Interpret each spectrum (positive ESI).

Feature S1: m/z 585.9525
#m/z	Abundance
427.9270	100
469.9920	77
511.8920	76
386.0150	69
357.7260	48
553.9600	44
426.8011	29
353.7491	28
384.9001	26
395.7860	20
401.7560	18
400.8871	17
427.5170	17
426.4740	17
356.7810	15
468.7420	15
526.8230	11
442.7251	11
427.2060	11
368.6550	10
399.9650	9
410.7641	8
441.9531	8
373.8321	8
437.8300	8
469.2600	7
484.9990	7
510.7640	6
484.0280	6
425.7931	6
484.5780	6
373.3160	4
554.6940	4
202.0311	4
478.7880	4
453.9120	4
Likely inorganic or metal-containing ion. Observed at 2858 s.

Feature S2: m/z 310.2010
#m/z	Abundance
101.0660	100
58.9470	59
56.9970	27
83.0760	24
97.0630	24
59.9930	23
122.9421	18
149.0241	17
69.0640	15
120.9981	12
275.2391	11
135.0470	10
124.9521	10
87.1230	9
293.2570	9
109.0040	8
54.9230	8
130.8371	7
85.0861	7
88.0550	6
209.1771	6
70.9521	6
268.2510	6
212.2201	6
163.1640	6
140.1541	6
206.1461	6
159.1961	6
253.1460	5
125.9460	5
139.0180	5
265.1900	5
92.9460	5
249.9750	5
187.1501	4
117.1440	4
Tentative composition C17H28NO4+. Some main peaks are unassigned, so the spectrum may be mixed. Observed at 2852 s.

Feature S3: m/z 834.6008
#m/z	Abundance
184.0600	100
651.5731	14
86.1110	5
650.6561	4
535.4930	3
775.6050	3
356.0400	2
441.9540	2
Likely the lipid PC 40:6 (C48H84NO8P, [M+H]+). Observed at 2856 s.
Fragment ions: 651.5731: C47H73N+•; 184.0600: C8H10NO4+

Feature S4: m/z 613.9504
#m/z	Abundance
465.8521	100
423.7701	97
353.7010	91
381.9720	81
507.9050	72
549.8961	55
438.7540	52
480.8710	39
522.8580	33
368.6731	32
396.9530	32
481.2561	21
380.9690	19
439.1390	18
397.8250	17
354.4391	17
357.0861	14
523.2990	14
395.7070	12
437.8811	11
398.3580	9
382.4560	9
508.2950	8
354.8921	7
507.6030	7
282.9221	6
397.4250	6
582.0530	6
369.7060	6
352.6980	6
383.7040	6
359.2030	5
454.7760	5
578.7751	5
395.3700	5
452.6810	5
Likely inorganic or metal-containing ion. Observed at 2853 s.

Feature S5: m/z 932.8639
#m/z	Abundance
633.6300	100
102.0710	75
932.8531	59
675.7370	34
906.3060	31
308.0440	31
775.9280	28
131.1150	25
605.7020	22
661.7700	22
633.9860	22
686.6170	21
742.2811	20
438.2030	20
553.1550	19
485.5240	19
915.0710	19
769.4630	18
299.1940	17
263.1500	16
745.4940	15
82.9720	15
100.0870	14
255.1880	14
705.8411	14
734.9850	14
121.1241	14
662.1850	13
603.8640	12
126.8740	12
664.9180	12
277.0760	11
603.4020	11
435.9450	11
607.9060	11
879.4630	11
Tentative composition C59H114NO6+. Some main peaks are unassigned, so the spectrum may be mixed. Observed at 2858 s.

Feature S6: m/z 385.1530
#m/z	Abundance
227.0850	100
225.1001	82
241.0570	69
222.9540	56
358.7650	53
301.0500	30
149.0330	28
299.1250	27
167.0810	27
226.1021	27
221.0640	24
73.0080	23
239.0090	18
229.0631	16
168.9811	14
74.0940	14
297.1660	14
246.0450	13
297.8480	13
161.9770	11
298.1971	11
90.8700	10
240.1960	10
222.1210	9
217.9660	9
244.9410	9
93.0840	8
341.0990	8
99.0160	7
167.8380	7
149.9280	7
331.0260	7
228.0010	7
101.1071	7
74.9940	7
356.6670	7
Formula: undetermined. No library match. Observed at 2853 s.

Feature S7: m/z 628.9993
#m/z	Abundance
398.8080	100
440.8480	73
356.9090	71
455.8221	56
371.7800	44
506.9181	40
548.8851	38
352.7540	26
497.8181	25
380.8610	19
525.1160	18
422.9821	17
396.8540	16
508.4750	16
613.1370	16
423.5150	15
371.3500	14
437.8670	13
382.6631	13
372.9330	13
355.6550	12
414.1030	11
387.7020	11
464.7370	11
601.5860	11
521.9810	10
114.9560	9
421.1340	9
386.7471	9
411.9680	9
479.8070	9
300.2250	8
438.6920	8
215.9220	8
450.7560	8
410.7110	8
Likely inorganic or metal-containing ion. Observed at 2856 s.

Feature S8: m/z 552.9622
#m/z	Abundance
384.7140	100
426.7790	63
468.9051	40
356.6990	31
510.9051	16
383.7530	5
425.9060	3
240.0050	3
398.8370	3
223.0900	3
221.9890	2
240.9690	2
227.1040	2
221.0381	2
Likely inorganic or metal-containing ion. Observed at 2856 s.

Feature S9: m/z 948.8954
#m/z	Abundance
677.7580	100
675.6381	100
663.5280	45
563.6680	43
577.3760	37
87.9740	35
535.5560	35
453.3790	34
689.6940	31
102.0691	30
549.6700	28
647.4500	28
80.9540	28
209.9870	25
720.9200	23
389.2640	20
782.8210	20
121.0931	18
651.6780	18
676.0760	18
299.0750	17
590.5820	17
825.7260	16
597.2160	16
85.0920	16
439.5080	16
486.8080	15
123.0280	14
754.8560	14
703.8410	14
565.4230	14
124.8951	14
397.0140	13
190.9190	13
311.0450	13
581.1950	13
Tentative composition C60H118NO6+. Some main peaks are unassigned, so the spectrum may be mixed. Observed at 2852 s.

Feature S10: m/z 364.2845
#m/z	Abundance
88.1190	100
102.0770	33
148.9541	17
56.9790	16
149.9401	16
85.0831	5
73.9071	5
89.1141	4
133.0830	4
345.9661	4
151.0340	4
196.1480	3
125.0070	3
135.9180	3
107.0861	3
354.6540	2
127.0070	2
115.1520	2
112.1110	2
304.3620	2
Tentative composition C22H38NO3+. Some main peaks are unassigned, so the spectrum may be mixed. Observed at 2858 s.

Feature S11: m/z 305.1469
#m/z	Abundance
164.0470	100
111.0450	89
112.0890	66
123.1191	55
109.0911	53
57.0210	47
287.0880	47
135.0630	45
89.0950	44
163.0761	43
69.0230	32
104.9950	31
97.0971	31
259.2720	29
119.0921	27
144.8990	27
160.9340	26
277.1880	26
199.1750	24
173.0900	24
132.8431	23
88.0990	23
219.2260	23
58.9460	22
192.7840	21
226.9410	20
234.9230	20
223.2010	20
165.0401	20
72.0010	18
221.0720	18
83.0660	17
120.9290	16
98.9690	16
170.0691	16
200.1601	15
Tentative composition C14H22N2NaO4+. Another ion of the same compound would help confirm this. Observed at 2855 s.

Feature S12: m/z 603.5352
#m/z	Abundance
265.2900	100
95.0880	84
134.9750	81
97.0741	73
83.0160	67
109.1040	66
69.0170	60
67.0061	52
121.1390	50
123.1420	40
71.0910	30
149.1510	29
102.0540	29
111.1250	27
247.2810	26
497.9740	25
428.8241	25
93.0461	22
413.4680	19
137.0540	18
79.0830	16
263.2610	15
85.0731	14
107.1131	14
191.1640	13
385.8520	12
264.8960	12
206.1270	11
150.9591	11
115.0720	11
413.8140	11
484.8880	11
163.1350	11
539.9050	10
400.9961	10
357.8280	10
Tentative composition C39H71O4+. Observed at 2856 s.

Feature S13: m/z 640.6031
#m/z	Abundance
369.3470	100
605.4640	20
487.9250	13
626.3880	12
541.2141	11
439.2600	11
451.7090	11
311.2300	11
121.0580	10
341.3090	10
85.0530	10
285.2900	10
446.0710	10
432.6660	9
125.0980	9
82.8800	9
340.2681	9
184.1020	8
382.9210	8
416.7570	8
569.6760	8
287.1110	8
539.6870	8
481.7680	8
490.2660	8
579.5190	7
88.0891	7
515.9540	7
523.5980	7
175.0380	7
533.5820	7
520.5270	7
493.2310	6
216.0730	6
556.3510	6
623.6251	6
Tentative composition C43H78NO2+. Some main peaks are unassigned, so the spectrum may be mixed. Observed at 2853 s.

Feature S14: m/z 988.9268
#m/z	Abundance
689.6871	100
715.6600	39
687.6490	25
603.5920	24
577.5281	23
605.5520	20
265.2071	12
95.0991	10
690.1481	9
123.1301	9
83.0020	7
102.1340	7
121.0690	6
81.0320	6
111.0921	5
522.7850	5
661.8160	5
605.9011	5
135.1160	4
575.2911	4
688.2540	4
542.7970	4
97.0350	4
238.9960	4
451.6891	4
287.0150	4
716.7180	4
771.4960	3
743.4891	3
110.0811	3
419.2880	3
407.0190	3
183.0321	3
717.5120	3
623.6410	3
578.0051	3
Ion formula C63H122NO6+; adduct and structure open. Observed at 2858 s.

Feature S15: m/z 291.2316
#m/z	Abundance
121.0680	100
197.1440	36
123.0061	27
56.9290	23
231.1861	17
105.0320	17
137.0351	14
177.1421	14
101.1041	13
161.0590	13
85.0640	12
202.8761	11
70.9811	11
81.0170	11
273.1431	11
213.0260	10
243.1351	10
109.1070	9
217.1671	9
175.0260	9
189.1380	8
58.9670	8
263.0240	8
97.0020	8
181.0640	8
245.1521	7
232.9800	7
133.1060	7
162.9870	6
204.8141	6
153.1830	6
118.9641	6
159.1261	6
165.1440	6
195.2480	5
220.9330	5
Tentative composition C19H31O2+. Some main peaks are unassigned, so the spectrum may be mixed. Observed at 2858 s.

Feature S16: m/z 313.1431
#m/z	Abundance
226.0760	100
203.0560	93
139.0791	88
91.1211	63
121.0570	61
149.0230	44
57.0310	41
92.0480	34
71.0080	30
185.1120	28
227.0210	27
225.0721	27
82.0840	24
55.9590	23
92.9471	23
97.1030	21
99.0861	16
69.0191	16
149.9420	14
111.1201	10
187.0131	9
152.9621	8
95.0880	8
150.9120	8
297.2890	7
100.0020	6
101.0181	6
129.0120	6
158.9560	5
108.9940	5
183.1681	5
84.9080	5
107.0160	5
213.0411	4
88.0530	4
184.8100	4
Tentative composition C19H21O4+. Some main peaks are unassigned, so the spectrum may be mixed. Observed at 2854 s.

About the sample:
Sample origin: Homo sapiens
Acquired on: Orbitrap Eclipse
Sample metadata: material: plasma (NIST SRM 1950 reference material); method: MS/MS in quadrupole linear ion trap
Title: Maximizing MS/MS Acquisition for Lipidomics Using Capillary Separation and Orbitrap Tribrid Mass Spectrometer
